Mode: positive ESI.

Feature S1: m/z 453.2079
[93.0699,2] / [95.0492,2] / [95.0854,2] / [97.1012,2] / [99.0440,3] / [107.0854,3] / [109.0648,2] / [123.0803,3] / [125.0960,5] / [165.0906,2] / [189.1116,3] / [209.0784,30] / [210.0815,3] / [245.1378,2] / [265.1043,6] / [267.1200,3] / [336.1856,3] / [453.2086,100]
Likely formula C21H34O9 ([M+Na]+, ion C21H34NaO9+). It comes off at 2.9 min.

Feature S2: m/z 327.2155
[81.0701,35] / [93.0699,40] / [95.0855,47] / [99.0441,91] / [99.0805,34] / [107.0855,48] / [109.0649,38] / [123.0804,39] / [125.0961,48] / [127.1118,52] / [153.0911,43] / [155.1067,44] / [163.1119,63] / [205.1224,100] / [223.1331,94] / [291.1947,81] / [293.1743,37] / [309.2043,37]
Composition C18H31O5+; not identified further. It comes off at 2.9 min.

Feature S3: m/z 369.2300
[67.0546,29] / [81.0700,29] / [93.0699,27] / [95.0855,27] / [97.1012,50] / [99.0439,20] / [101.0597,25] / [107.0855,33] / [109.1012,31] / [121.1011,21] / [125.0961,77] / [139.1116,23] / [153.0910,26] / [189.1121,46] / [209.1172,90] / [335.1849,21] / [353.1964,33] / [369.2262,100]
Low-mass fragments fit 121.1011 C9H13+, 109.1012 C8H13+, 107.0855 C8H11+, 97.1012 C7H13+, 95.0855 C7H11+, 93.0699 C7H9+, 81.0700 C6H9+, 67.0546 C5H7+. It comes off at 3.0 min.

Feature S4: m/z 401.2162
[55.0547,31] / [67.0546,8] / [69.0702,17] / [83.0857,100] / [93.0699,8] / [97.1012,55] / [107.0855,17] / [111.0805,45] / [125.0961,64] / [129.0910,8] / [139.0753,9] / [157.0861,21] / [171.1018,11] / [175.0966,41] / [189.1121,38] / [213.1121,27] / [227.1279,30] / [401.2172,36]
Tentative composition C20H33O8+. It comes off at 2.9 min.

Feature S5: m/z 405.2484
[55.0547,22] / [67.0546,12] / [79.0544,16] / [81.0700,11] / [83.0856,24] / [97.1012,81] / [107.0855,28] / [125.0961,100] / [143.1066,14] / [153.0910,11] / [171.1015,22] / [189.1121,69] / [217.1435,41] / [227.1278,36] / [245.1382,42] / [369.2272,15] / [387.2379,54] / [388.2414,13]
Tentative composition C20H37O8+. It comes off at 3.0 min.

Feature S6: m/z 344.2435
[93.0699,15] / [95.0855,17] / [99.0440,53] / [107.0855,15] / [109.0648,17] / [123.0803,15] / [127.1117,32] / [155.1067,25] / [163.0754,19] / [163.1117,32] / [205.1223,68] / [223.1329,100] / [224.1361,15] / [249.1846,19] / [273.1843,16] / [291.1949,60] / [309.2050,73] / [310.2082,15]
Likely formula C18H30O5 ([M+NH4]+, ion C18H34NO5+). It comes off at 2.9 min.

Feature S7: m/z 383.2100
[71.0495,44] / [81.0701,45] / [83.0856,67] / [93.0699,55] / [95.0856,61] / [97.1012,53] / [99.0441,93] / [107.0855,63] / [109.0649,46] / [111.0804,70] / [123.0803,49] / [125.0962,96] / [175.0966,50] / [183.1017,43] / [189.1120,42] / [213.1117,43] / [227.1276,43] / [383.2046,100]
Tentative formulas, best first: C17H35O7S+ 0.19. Low-mass fragments fit 107.0855 C8H11+, 97.1012 C7H13+, 95.0856 C7H11+, 93.0699 C7H9+, 83.0856 C6H11+, 81.0701 C6H9+, 71.0495 C4H7O+. It comes off at 3.0 min.

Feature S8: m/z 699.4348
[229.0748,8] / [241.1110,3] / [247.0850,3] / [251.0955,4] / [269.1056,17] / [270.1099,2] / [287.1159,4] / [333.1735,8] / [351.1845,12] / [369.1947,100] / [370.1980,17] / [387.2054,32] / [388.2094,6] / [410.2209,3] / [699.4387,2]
Tentative composition C37H63O12+. This scan alone may not settle the call. Much of the strong signal is not assigned to this ion. It comes off at 3.0 min.

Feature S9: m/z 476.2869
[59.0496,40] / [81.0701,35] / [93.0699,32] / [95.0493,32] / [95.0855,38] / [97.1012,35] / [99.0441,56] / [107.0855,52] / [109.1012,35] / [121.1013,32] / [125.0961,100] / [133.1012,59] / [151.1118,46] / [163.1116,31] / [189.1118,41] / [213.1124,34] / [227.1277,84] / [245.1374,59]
Likely formula C23H38O9 ([M+NH4]+, ion C23H42NO9+). It comes off at 2.9 min.

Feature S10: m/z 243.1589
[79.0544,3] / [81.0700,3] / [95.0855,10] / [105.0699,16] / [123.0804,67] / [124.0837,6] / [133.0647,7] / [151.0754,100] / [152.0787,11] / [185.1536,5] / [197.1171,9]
Likely formula C13H22O4 ([M+H]+, ion C13H23O4+). Much of the strong signal is not assigned to this ion. It comes off at 3.0 min.

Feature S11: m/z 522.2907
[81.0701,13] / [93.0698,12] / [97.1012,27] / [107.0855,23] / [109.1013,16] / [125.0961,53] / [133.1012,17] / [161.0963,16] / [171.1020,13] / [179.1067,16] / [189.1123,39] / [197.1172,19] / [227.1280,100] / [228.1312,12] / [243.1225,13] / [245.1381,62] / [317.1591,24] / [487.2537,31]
Tentative composition C24H44NO11+. It comes off at 2.9 min.

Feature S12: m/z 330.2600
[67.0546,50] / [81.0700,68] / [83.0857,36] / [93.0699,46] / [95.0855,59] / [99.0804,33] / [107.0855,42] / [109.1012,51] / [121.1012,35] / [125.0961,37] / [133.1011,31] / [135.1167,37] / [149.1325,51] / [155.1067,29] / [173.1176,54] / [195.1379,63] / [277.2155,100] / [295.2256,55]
Low-mass fragments fit 121.1012 C9H13+, 109.1012 C8H13+, 107.0855 C8H11+, 95.0855 C7H11+, 93.0699 C7H9+, 83.0857 C6H11+, 81.0700 C6H9+, 67.0546 C5H7+. It comes off at 3.0 min.

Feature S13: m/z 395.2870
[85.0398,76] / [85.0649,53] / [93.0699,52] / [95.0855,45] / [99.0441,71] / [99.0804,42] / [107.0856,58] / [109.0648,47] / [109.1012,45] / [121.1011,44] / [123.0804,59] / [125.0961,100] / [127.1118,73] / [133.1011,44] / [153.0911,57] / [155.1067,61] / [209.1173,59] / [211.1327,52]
Low-mass fragments fit 133.1011 C10H13+, 121.1011 C9H13+, 109.1012 C8H13+, 107.0856 C8H11+, 95.0855 C7H11+, 93.0699 C7H9+, 85.0398 C3H5N2O+. It comes off at 2.9 min.

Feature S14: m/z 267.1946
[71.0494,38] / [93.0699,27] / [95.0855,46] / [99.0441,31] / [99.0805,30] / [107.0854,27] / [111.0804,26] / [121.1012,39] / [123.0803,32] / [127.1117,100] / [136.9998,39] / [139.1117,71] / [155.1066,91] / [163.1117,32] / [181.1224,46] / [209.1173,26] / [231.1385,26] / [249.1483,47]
Likely formula C16H26O3 ([M+H]+, ion C16H27O3+). It comes off at 2.9 min.

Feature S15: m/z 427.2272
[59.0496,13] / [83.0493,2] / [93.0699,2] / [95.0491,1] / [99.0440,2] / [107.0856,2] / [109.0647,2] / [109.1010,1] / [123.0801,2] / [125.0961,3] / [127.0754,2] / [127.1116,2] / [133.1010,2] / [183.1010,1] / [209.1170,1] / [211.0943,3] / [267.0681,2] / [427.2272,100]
Likely formula C20H36O8 ([M+Na]+, ion C20H36NaO8+). It comes off at 3.0 min.

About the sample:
Sample origin: Homo sapiens
Instrument: Q Exactive
Study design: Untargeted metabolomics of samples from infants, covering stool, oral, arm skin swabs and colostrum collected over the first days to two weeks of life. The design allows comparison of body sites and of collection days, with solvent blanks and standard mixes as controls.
Run details: method: C18 reverse phase, positive ESI, Q Exactive; extract: ethanol-water (9:1); time: day 6; material: oral cavity swab
Keywords: SEED, untargeted metabolomics, fecal
